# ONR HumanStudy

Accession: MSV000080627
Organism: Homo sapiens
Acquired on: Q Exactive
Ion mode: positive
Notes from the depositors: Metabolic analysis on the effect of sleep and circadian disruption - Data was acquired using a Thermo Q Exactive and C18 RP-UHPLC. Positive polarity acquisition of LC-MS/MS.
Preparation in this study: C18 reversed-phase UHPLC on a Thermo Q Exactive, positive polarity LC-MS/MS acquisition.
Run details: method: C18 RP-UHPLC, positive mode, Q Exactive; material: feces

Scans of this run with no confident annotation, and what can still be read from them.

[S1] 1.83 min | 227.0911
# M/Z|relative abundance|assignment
181.0494|999|C9H9O4+
155.0701|875|C8H11O3+
140.0468|459|C7H8O3+•
73.0285|437|C3H5O2+
209.0806|281|C11H13O4+
227.0910|209|C11H15O5+ (precursor)
123.0440|116|C7H7O2+
182.0529|111|
156.0735|99|
95.0490|80|C6H7O+
-> [M+H]+ of C11H14O5; a weak lead is COc1cc(C(=O)CCO)cc(OC)c1O or something close to it. Class: Organooxygen compounds. (p = 0.50).
Structure candidates for C11H14O5 [M+H]+, most likely first: COc1cc(C(=O)CCO)cc(OC)c1O 27%; COc1cc(C(=O)CCO)cc(CO)c1O 3%; something else 70%

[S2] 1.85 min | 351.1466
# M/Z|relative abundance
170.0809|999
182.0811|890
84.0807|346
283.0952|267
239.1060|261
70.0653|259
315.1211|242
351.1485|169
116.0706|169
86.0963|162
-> Candidate ion formulas, none certain: C17H24N2O4P+ (score 0.70, explains 84%). If right, neutral C17H23N2O4P, [M+H]+. Assuming C17H24N2O4P+: main product ions: 86.0963 C5H12N+, 84.0807 C5H10N+, 70.0653 C4H8N+.

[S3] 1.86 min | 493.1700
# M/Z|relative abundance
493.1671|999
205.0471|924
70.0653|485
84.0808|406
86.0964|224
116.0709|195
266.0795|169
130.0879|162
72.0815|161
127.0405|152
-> Low-mass fragments fit 116.0709 C5H10NO2+, 86.0964 C5H12N+, 84.0808 C5H10N+, 72.0815 C4H10N+, 70.0653 C4H8N+. Commonly read as 86.0964 (leucine or isoleucine immonium), 84.0808 (lysine or pipecolate immonium), 70.0653 (proline immonium), though other structures fit.

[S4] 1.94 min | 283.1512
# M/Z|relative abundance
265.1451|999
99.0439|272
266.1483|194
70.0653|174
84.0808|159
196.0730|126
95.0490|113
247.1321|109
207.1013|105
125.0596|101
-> Low-mass fragments fit 84.0808 C5H10N+, 70.0653 C4H8N+. Commonly read as 84.0808 (lysine or pipecolate immonium), 70.0653 (proline immonium), though other structures fit.

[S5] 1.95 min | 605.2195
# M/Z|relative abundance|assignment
181.0494|999|C9H9O4+
605.2193|562|C28H38NaO13+ (precursor)
182.0529|164|
167.0724|129|
443.1681|118|C22H28NaO8+
155.0705|110|C8H11O3+
177.0544|95|C10H9O3+
70.0653|83|
199.0632|76|
84.0808|70|
-> [M+Na]+ of C28H38O13; a weak lead is Lyoniresinol 9'-glucoside, COc1cc(C2c3c(cc(OC)c(O)c3OC)CC(CO)C2COC2OC(CO)C(O)C(O)C2O)cc(OC)c1O or something close to it. Class: Lignan glycosides. This ion alone may not settle the call. (p = 0.67)

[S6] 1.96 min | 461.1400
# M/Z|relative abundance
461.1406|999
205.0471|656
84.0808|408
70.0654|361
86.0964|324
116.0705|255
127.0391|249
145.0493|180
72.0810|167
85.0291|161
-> Low-mass fragments fit 116.0705 C5H10NO2+, 86.0964 C5H12N+, 85.0291 C4H5O2+, 84.0808 C5H10N+, 72.0810 C4H10N+, 70.0654 C4H8N+. Commonly read as 86.0964 (leucine or isoleucine immonium), 84.0808 (lysine or pipecolate immonium), 70.0654 (proline immonium), though other structures fit.

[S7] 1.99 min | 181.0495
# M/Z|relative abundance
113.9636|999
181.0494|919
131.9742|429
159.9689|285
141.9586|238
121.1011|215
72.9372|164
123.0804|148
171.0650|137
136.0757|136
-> Composition C9H9O4+; not identified further. Some main peaks are unassigned, so the spectrum may be mixed.

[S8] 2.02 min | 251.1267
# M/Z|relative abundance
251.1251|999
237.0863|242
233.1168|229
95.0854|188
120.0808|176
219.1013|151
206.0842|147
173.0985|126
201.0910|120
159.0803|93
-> Mass differences fit H2O to 233.1168, CH4O to 219.1013. Low-mass fragments fit 120.0808 C8H10N+, 95.0854 C7H11+. Commonly read as 120.0808 (phenylalanine immonium), though other structures fit.

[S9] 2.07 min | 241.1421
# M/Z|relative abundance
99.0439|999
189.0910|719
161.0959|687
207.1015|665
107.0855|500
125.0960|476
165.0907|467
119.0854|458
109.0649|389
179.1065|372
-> Low-mass fragments fit 119.0854 C9H11+, 107.0855 C8H11+.

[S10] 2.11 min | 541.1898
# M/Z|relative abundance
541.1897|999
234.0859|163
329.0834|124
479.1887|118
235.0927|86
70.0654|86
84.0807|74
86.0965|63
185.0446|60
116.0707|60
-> Candidate ion formulas, none certain: C20H33N2O15+ (score 0.08, explains 96%). Low-mass fragments fit 116.0707 C5H10NO2+, 86.0965 C5H12N+, 84.0807 C5H10N+, 70.0654 C4H8N+. Commonly read as 86.0965 (leucine or isoleucine immonium), 84.0807 (lysine or pipecolate immonium), 70.0654 (proline immonium), though other structures fit.

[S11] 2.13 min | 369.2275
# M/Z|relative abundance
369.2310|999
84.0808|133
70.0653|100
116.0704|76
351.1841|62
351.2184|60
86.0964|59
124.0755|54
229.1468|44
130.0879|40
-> Candidate ion formulas, none certain: C21H29N4O2+ (score 0.86, explains 76%). If right, neutral C21H28N4O2, [M+H]+. Assuming C21H29N4O2+: peaks explained: 351.2184 C21H27N4O+, 124.0755 C7H10NO+, 116.0704 C5H10NO2+, 86.0964 C5H12N+, 84.0808 C5H10N+, 70.0653 C4H8N+. Mass differences fit H2O to 351.2184.

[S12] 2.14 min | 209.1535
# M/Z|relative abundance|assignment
133.1012|999|C10H13+
151.1116|827|C10H15O+
167.0702|673|
149.0597|659|
121.0648|533|C8H9O+
179.0700|426|
93.0697|402|C7H9+
121.1011|371|C9H13+
149.0960|370|C10H13O+
181.0858|358|
-> C13H21O2+; most likely C13H20O2 as [M+H]+. No structure assigned. (p = 0.84)

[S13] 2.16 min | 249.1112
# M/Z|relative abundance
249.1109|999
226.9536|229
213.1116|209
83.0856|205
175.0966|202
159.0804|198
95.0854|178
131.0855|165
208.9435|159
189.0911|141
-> Mass differences fit C2H4O2 to 189.0911. Low-mass fragments fit 131.0855 C10H11+, 95.0854 C7H11+, 83.0856 C6H11+.

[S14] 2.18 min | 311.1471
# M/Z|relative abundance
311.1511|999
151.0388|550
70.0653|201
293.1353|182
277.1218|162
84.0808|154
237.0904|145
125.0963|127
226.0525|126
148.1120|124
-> Mass differences fit H2O to 293.1353. Low-mass fragments fit 148.1120 C10H14N+, 84.0808 C5H10N+, 70.0653 C4H8N+. Commonly read as 84.0808 (lysine or pipecolate immonium), 70.0653 (proline immonium), though other structures fit.

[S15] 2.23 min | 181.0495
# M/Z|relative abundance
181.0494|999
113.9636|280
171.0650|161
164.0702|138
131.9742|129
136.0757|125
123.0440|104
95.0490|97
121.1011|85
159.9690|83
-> Composition C9H9O4+; not identified further.
